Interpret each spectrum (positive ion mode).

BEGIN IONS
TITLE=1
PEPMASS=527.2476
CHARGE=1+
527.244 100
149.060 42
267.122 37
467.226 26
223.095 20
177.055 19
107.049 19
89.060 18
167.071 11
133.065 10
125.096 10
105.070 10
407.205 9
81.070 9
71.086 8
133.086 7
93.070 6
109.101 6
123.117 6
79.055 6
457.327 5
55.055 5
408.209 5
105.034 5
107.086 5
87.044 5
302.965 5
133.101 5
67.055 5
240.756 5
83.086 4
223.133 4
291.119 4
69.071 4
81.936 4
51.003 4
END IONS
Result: Neutral losses: C2H4O2 to 467.226. By mass alone: 167.071 C9H11O3+, 133.101 C10H13+, 133.086 C6H13O3+, 125.096 C8H13O+, 123.117 C9H15+, 109.101 C8H13+, 107.086 C8H11+, 107.049 C7H7O+, 105.070 C8H9+, 93.070 C7H9+, 89.060 C4H9O2+, 87.044 C4H7O2+, 83.086 C6H11+, 81.070 C6H9+, 79.055 C6H7+, 71.086 C5H11+, 69.071 C5H9+, 67.055 C5H7+, 55.055 C4H7+. Commonly read as 133.086 (polyethylene glycol unit), 89.060 (polyethylene glycol unit), though other structures fit. Formula candidates: C24H40NaO11+ (97% of fragment height). Observed at 376 s.

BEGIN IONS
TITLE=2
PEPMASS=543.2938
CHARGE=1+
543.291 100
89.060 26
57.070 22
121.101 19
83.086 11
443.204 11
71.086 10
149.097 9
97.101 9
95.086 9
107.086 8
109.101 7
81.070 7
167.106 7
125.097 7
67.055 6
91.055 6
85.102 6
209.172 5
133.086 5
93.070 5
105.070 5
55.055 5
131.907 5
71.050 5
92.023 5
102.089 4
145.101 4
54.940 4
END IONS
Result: By mass alone: 149.097 C10H13O+, 145.101 C11H13+, 133.086 C6H13O3+, 125.097 C8H13O+, 121.101 C9H13+, 109.101 C8H13+, 107.086 C8H11+, 105.070 C8H9+, 97.101 C7H13+, 95.086 C7H11+, 93.070 C7H9+, 91.055 C7H7+, 89.060 C4H9O2+, 85.102 C6H13+, 83.086 C6H11+, 81.070 C6H9+, 71.086 C5H11+, 67.055 C5H7+, 57.070 C4H9+, 55.055 C4H7+. Commonly read as 133.086 (polyethylene glycol unit), 91.055 (benzyl or tropylium), 89.060 (polyethylene glycol unit), though other structures fit. Observed at 376 s.

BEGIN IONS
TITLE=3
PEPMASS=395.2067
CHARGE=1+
149.060 100 C9H9O2+
229.143 56 C12H21O4+ loss of C9H10O3
224.201 34
105.034 33 C7H5O+
95.086 21 C7H11+
107.086 12 C8H11+
69.070 9 C5H9+
93.070 8 C7H9+
83.086 7 C6H11+
81.070 7 C6H9+
97.101 6 C7H13+
109.101 6 C8H13+
71.086 6 C5H11+
119.086 6 C9H11+
121.101 6 C9H13+
337.226 6
166.124 5
201.163 5 C15H21+ loss of C6H10O7
324.691 5
111.081 5 C7H11O+
327.831 5
225.204 5
249.796 5
105.070 5 C8H9+
67.055 5 C5H7+
END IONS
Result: Tentative composition C21H31O7+. This ion alone may not settle the call. Confidence 0.78. Observed at 376 s.

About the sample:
Source: Homo sapiens
Instrument: Q Exactive
Method: C18 RP-UHPLC Q Exactive positive
Swab type: S3
Extract: 50% methanol
Material: feces
Dataset: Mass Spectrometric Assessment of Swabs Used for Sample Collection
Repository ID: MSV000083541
